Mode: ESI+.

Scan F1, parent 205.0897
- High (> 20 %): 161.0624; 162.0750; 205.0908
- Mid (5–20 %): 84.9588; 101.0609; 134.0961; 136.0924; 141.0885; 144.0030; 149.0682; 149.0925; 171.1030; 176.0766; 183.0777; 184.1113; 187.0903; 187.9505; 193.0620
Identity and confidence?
Neutral losses: H2S to 171.1030. Fragments with one fitting formula: 134.0961 C9H12N+. It comes off at 167 s.

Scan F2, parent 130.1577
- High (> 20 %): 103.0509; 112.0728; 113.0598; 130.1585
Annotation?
Tentative composition C8H20N+. This scan alone may not settle the call. Some main peaks are unassigned, so the spectrum may be mixed. It comes off at 122 s.

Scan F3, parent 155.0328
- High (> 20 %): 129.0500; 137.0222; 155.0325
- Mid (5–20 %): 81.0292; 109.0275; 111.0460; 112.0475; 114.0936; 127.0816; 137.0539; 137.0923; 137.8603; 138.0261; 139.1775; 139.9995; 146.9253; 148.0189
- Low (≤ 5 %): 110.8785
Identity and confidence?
Likely formula C7H6O4 ([M+H]+, ion C7H7O4+). It comes off at 95 s.

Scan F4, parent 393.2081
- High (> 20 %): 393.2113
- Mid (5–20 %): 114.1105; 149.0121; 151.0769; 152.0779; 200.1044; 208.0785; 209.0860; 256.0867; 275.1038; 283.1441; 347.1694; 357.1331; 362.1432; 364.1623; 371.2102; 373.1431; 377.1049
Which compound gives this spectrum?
Tentative composition C16H34NaO9+. This ion alone may not settle the call. Some main peaks are unassigned, so the spectrum may be mixed. It comes off at 160 s.

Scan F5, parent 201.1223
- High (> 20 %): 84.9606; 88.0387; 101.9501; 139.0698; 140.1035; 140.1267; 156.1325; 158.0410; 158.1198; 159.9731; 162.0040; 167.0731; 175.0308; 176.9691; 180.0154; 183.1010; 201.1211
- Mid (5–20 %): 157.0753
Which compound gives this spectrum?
Tentative composition C9H17N2O3+. This scan alone may not settle the call. Some main peaks are unassigned, so the spectrum may be mixed. It comes off at 140 s.

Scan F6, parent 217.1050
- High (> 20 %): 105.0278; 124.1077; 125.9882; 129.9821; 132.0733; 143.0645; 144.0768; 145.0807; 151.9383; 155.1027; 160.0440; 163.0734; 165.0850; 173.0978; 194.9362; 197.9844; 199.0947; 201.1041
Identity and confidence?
Neutral losses: H2O to 199.0947, 3 H2O to 163.0734. It comes off at 122 s.

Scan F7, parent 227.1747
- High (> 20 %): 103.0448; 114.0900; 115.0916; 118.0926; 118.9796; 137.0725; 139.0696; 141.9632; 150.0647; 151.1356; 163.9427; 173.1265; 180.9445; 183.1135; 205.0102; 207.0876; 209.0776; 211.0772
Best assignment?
Tentative composition C12H23N2O2+. Some main peaks are unassigned, so the spectrum may be mixed. It comes off at 82 s.

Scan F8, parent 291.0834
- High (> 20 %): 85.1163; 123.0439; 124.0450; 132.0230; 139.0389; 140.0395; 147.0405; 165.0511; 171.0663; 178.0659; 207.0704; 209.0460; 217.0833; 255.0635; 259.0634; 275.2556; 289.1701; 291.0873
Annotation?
Tentative composition C15H15O6+. This scan alone may not settle the call. Some main peaks are unassigned, so the spectrum may be mixed. It comes off at 137 s.

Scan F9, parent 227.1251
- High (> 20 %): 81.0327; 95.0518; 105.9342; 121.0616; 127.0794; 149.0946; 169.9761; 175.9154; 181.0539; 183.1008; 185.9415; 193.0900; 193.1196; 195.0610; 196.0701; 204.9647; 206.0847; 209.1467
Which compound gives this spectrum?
No annotation. It comes off at 155 s.

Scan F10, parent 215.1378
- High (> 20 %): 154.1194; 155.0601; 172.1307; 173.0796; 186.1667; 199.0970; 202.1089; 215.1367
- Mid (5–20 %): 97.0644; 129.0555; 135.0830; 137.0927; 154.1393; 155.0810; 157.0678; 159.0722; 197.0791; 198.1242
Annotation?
Tentative composition C10H19N2O3+. Some main peaks are unassigned, so the spectrum may be mixed. It comes off at 170 s.

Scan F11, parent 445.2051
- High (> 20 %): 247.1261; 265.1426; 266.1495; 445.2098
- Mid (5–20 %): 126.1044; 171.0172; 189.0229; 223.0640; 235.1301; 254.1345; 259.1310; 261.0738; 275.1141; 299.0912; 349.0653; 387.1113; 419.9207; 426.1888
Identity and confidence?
Tentative composition C21H33O10+. Some main peaks are unassigned, so the spectrum may be mixed. It comes off at 164 s.

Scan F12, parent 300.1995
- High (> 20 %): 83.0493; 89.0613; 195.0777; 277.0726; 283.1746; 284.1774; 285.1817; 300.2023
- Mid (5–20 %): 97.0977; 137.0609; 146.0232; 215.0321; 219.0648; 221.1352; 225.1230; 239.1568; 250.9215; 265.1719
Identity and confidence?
Tentative composition C12H30NO7+. This scan alone may not settle the call. Some main peaks are unassigned, so the spectrum may be mixed. It comes off at 144 s.

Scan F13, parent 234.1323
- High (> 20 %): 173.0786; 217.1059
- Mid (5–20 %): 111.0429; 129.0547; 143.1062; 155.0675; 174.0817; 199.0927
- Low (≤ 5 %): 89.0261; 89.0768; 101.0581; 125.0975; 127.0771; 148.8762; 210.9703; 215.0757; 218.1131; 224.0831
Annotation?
Likely formula C10H16O5 ([M+NH4]+, ion C10H20NO5+). This scan alone may not settle the call. (p = 0.93). It comes off at 172 s.
Fragment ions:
- 111.0429 C6H7O2+
- 129.0547 C6H9O3+
- 143.1062 C8H15O2+
- 217.1059 C10H17O5+
Ranked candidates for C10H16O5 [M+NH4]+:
- Lactone G (AA-DEG), O=C1CCCCC(=O)OCCOCCO1: 25%
- none of these: 75%

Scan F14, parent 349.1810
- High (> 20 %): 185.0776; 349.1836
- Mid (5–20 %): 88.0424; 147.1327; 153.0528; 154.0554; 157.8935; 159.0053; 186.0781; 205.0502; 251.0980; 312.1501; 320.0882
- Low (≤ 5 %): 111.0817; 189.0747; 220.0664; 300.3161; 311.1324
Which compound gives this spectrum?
Tentative composition C14H30NaO8+. This ion alone may not settle the call. It comes off at 157 s.

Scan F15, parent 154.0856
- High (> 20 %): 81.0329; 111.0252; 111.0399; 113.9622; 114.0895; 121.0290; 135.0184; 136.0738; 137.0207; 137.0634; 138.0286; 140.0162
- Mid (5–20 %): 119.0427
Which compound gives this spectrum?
Composition C8H12NO2+; not identified further. Some main peaks are unassigned, so the spectrum may be mixed. It comes off at 91 s.

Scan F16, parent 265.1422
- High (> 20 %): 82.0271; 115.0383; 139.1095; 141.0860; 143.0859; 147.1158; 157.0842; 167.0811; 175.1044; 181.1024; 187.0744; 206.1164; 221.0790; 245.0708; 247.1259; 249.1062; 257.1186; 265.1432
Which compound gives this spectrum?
Likely formula C15H20O4 ([M+H]+, ion C15H21O4+). Some main peaks are unassigned, so the spectrum may be mixed. It comes off at 169 s.

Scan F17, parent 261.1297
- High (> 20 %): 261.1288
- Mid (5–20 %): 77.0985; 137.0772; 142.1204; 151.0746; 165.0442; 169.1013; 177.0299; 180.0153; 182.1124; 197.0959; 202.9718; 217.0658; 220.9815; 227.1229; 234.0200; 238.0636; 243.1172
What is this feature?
Composition C10H22NaO6+; not identified further. This ion alone may not settle the call. It comes off at 115 s.

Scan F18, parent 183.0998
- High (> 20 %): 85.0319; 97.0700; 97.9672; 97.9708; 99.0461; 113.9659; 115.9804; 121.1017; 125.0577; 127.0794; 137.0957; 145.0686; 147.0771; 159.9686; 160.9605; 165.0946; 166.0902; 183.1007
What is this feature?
Composition C10H15O3+; not identified further. This scan alone may not settle the call. Some main peaks are unassigned, so the spectrum may be mixed. It comes off at 126 s.

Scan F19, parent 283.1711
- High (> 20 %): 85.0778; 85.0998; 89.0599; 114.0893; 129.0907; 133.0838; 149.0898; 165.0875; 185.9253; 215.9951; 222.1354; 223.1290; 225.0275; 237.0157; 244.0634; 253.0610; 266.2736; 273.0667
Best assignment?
Fragments with one fitting formula: 89.0599 C4H9O2+, 85.0998 C6H13+. Commonly read as 89.0599 (polyethylene glycol unit), though other structures fit. It comes off at 138 s.

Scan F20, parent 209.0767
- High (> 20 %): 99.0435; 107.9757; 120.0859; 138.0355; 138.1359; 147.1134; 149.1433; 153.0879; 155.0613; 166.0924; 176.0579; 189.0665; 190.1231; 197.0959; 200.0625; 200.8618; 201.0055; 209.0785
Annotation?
Tentative composition C9H14NaO4+. This ion alone may not settle the call. Some main peaks are unassigned, so the spectrum may be mixed. It comes off at 161 s.

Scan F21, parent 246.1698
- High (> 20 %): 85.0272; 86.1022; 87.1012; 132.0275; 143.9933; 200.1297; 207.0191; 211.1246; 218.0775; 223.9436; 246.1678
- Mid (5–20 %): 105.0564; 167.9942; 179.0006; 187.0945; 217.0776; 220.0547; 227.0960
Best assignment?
Tentative composition C12H24NO4+. Some main peaks are unassigned, so the spectrum may be mixed. It comes off at 130 s.

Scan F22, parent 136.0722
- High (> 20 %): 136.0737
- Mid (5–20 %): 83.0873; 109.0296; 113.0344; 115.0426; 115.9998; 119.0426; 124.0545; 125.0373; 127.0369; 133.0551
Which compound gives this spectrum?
Tentative composition C6H11NNaO+. This scan alone may not settle the call. It comes off at 92 s.

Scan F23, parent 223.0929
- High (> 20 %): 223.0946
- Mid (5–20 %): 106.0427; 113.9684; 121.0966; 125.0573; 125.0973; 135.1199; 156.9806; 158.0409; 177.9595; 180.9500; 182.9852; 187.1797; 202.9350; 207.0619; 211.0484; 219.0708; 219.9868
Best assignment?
Tentative composition C10H16NaO4+. This ion alone may not settle the call. It comes off at 123 s.

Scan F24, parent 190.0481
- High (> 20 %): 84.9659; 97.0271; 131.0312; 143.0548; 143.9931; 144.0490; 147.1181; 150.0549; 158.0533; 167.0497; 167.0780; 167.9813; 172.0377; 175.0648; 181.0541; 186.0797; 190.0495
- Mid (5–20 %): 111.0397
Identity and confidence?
Tentative composition C10H8NO3+. This scan alone may not settle the call. Some main peaks are unassigned, so the spectrum may be mixed. It comes off at 160 s.

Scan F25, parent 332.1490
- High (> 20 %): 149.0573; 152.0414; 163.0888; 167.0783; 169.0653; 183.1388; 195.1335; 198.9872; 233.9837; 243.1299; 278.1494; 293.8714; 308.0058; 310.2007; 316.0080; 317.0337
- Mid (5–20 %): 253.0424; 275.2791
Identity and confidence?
Tentative composition C18H22NO5+. This scan alone may not settle the call. Some main peaks are unassigned, so the spectrum may be mixed. It comes off at 106 s.

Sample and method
Species: Homo sapiens
Acquired on: maXis
Method: C18 reverse phase, ESI positive, maXis Impact HD
Material: skin swab, thumb
Clinical group: healthy
Extract: ethanol-water (1:1)
Study: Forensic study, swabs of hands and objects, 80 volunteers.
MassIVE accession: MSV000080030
